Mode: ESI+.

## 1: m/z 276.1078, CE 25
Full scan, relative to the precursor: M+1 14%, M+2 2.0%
276.1076 6 precursor
235.1689 6
202.0777 10
186.0761 17 C8H12NO4+ (loss of C3H6O3)
168.0654 27 C8H10NO3+ (loss of C3H8O4)
150.9362 5
144.0654 25 C6H10NO3+ (loss of C5H8O4)
139.0582 7
138.0548 100 C7H8NO2+ (loss of C4H10O5)
126.0550 20 C6H8NO2+ (loss of C5H10O5)
98.0599 7 C5H8NO+ (loss of C6H10O6)
96.0443 5 C5H6NO+ (loss of C6H12O6)
Result: Likely N-Acetylmuramic Acid, CC(=O)NC1C(O)OC(CO)C(O)C1OC(C)C(=O)O or a close isomer (C11H19NO8, [M+H-H2O]+). Retention 9.1 min.
Candidates, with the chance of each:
  N-Acetylmuramic Acid, CC(=O)NC1C(O)OC(CO)C(O)C1OC(C)C(=O)O as [M+H-H2O]+ (45%)
  CC(O)=NC1C2OCC(O2)C(O)C1OC(C)C(=O)O as [M+H]+ (13%)
  something else (42%)

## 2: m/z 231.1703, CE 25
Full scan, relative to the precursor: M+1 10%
231.1707 10 precursor
202.0777 15
153.8207 4
150.9414 5
150.9349 9
150.9286 5
150.9167 5
149.8854 4
145.8887 5
108.1313 5
98.9169 4
86.0964 100 C5H12N+ (loss of C6H11NO3)
63.9478 4
Result: Best ion formula, uncertain: C11H23N2O3+. Class: Carboxylic acids and derivatives. Retention 9.2 min.
Candidates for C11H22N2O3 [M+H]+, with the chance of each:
  Leucylvaline, CC(C)CC(N)C(=O)NC(C(=O)O)C(C)C (13%)
  something else (87%)

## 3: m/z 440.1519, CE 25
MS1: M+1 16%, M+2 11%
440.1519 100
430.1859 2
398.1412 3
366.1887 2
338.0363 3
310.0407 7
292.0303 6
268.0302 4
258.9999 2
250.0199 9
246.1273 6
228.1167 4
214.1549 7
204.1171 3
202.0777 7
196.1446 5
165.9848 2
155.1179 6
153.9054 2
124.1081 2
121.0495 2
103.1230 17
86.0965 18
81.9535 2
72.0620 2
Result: Precursor loses C2H2O to 398.1412. Fragments with one fitting formula: 155.1179 C8H15N2O+, 121.0495 C4H9O4+, 103.1230 C5H15N2+, 86.0965 C5H12N+. Possible markers: 86.0965 (leucine or isoleucine immonium). Tentative formulas, best first: C16H30N3O7S2+ (87% of fragment height). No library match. Retention 9.3 min.

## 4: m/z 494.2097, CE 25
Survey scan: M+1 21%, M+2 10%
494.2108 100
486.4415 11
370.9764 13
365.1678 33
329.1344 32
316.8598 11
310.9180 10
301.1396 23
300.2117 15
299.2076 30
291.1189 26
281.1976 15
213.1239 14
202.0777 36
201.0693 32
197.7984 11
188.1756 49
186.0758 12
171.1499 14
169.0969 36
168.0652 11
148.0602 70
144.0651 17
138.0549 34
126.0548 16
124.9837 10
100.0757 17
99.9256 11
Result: Precursor loses C5H7NO3 to 365.1678. Fragments with one fitting formula: 169.0969 C8H13N2O2+, 168.0652 C8H10NO3+, 148.0602 C5H10NO4+, 144.0651 C6H10NO3+, 138.0549 C7H8NO2+, 126.0548 C6H8NO2+, 100.0757 C5H10NO+. No confident formula. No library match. Retention 9.6 min.

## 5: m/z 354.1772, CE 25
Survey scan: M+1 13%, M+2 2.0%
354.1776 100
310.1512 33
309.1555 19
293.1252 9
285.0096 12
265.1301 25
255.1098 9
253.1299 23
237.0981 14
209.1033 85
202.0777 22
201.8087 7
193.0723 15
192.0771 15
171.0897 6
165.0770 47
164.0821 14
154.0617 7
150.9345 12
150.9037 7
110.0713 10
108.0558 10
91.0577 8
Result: Precursor loses CH3NO to 309.1555. Tentative formulas, best first: C15H24N5O5+ (76% of fragment height). If right, neutral C15H23N5O5, [M+H]+. Assuming C15H24N5O5+: main product ions: 310.1512 C13H20N5O4+, 309.1555 C14H21N4O4+, 293.1252 C13H17N4O4+, 265.1301 C12H17N4O3+, 253.1299 C11H17N4O3+, 237.0981 C10H13N4O3+, 209.1033 C9H13N4O2+, 193.0723 C8H9N4O2+, 192.0771 C9H10N3O2+, 165.0770 C7H9N4O+, 164.0821 C8H10N3O+, 154.0617 C6H8N3O2+, 110.0713 C5H8N3+, 108.0558 C5H6N3+. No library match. Retention 9.6 min.

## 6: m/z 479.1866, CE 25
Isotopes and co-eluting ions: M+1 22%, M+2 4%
276.1078 7 C11H18NO7+
205.0900 7
204.0866 100 C8H14NO5+
186.0760 36 C8H12NO4+
168.0654 30 C8H10NO3+
144.0654 11 C6H10NO3+
138.0549 67 C7H8NO2+
126.0549 15 C6H8NO2+
Result: Likely (NAG)(NAM)-None, CC(=O)NC1C(OC2C(CO)OC(O)C(NC(C)=O)C2OC(C)C(=O)O)OC(CO)C(O)C1O or a close isomer (C19H32N2O13, [M+H-H2O]+). Retention 9.7 min.
Candidates, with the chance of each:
  (NAG)(NAM)-None, CC(=O)NC1C(OC2C(CO)OC(O)C(NC(C)=O)C2OC(C)C(=O)O)OC(CO)C(O)C1O as [M+H-H2O]+ (48%)
  (NAG)(anNAM)-None, CC(=O)NC1C(OC2C3COC(O3)C(NC(C)=O)C2OC(C)C(=O)O)OC(CO)C(O)C1O as [M+H]+ (7%)
  beta-MurNAc-(1->4)-GlcpNAc, CC(=O)NC1C(O)OC(CO)C(OC2OC(CO)C(O)C(OC(C)C(=O)O)C2NC(C)=O)C1O as [M+H-H2O]+ (7%)
  CC(=O)NC1C(OC(=O)C(C)OC2C(O)C(CO)OC(O)C2NC(C)=O)OC(CO)C(O)C1O as [M+H-H2O]+ (3%)
  something else (35%)

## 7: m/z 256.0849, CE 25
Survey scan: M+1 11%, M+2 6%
256.0850 24 precursor
238.0744 14 C8H16NO5S+ (loss of H2O)
228.1018 12
220.0638 14 C8H14NO4S+ (loss of 2 H2O)
210.0913 5
182.0963 13
126.0219 100 C2H8NO3S+ (loss of C6H10O3)
103.0751 4 C5H11O2+ (piece *C(O)C(C)(C)CO)
95.0492 8 C6H7O+ (loss of C2H11NO5S)
Result: [M+H]+ of C8H17NO6S, probably CC(C)(CO)C(O)C(=O)NCCS(=O)(=O)O. Retention 9.8 min.
Candidates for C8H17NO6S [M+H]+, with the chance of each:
  CC(C)(CO)C(O)C(=O)NCCS(=O)(=O)O (72%)
  something else (28%)

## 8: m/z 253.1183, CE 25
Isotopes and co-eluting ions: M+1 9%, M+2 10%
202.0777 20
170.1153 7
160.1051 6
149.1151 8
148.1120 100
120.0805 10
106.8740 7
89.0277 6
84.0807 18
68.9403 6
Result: Fragments with one fitting formula: 148.1120 C10H14N+, 120.0805 C8H10N+, 84.0807 C5H10N+. Possible markers: 84.0807 (lysine or pipecolate immonium). Tentative formulas, best first: C12H17N2O4+ (47% of fragment height). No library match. Retention 9.9 min.

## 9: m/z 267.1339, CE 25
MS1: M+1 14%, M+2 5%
267.1339 23 precursor
250.1073 20 C13H16NO4+ (loss of NH3)
221.1283 9 C12H17N2O2+ (loss of CH2O2)
202.0777 12
138.0914 24 C8H12NO+ (piece *NCCc1ccc(O)cc1)
130.0499 22 C5H8NO3+ (piece *C(=O)CCC(N)C(=O)O)
122.0679 5
121.0647 100 C8H9O+ (piece *CCc1ccc(O)cc1)
95.0857 5 C7H11+ (loss of C6H8N2O4)
84.0446 10 C4H6NO+ (loss of C9H13NO3)
Result: [M+H]+ of C13H18N2O4, probably gamma-glutamyltyramine, NC(CCC(=O)NCCc1ccc(O)cc1)C(=O)O. Retention 9.9 min.
Candidates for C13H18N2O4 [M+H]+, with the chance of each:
  gamma-glutamyltyramine, NC(CCC(=O)NCCc1ccc(O)cc1)C(=O)O (71%)
  NC(=O)CCC(NCCc1ccc(O)cc1)C(=O)O (3%)
  something else (26%)

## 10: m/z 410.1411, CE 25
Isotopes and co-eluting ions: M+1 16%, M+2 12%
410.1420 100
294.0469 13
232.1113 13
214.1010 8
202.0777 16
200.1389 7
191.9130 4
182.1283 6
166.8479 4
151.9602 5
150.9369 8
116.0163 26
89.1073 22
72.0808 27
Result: Fragments with one fitting formula: 89.1073 C4H13N2+, 72.0808 C4H10N+. Tentative formulas, best first: C18H25ClN5O2S+ (85% of fragment height). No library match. Retention 9.9 min.

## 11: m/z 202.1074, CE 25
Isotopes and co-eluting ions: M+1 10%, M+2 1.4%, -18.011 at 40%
202.1074 100 precursor
184.0966 29 C9H14NO3+ (loss of H2O)
161.9871 35
159.8206 8
142.0860 19 C7H12NO2+ (loss of C2H4O2)
124.0754 23 C7H10NO+ (loss of C2H6O3)
116.0341 24 C4H6NO3+ (loss of C5H10O)
102.0912 26 C5H12NO+ (loss of C4H4O3)
98.0238 19 C4H4NO2+ (loss of C5H12O2)
86.0964 10 C5H12N+ (loss of C4H4O4)
85.0649 9 C5H9O+ (loss of C4H7NO3)
83.9087 8
73.0286 9 C3H5O2+ (loss of C6H11NO2)
71.9174 8
57.0699 11 C4H9+ (loss of C5H7NO4)
Result: Ion formula C9H16NO4+; adduct and structure open. Retention 10.0 min.

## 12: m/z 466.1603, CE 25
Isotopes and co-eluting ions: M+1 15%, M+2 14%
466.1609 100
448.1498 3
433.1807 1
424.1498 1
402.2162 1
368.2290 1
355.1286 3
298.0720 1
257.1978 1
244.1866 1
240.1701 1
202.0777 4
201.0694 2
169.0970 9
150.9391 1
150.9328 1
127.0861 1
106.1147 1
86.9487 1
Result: Precursor loses H2O to 448.1498, C2H2O to 424.1498. Fragments with one fitting formula: 169.0970 C8H13N2O2+, 127.0861 C6H11N2O+. Tentative formulas, best first: C19H29N3NaO7S+ (68% of fragment height). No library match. Retention 10.0 min.

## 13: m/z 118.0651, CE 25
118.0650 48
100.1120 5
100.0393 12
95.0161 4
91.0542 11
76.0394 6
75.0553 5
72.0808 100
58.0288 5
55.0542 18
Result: Ion formula C8H8N+; adduct and structure open. A better scan would help confirm this. Much of the strong signal is not assigned to this ion. The spectrum may be mixed. Retention 10.1 min.

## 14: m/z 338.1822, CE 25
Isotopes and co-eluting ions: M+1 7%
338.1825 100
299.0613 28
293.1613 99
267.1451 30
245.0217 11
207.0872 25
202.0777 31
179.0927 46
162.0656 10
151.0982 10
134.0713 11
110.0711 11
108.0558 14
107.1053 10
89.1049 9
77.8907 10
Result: Precursor loses CH3NO to 293.1613. Fragments with one fitting formula: 162.0656 C8H8N3O+, 151.0982 C7H11N4+, 134.0713 C7H8N3+, 110.0711 C5H8N3+, 108.0558 C5H6N3+. No confident formula. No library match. Retention 10.2 min.

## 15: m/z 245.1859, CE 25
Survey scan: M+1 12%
245.1861 12 precursor
202.0777 4
86.0964 100 C5H12N+ (loss of C7H13NO3)
69.0700 5 C5H9+ (loss of C7H16N2O3)
Result: [M+H]+ of C12H24N2O3; a weak lead is H-Leu-Ile-OH, CCC(C)C(NC(=O)C(N)CC(C)C)C(=O)O or something close to it. Retention 10.3 min.
Candidates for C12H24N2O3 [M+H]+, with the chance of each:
  Isoleucylisoleucine, CCC(C)C(N)C(=O)NC(C(=O)O)C(C)CC (6%)
  Leucylleucine, CC(C)CC(N)C(=O)NC(CC(C)C)C(=O)O (5%)
  H-Leu-Ile-OH, CCC(C)C(NC(=O)C(N)CC(C)C)C(=O)O (5%)
  H-Ile-Leu-OH, CCC(C)C(N)C(=O)NC(CC(C)C)C(=O)O (4%)
  something else (80%)

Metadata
Sample origin: Homo sapiens
Instrument: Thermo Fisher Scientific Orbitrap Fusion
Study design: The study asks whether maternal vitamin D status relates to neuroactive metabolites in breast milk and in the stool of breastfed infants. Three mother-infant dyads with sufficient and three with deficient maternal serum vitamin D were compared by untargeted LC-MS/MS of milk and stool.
This injection: material: infant stool; extract: methanol; clinical group: maternal vitamin D sufficient (25-D >45 ng/mL); vitamin d status: High; chromatography: Reversed phase; Phenomenex Luna C18 (100 mm x 1 mm, 3-micron, 100 angstrom Pore)
Data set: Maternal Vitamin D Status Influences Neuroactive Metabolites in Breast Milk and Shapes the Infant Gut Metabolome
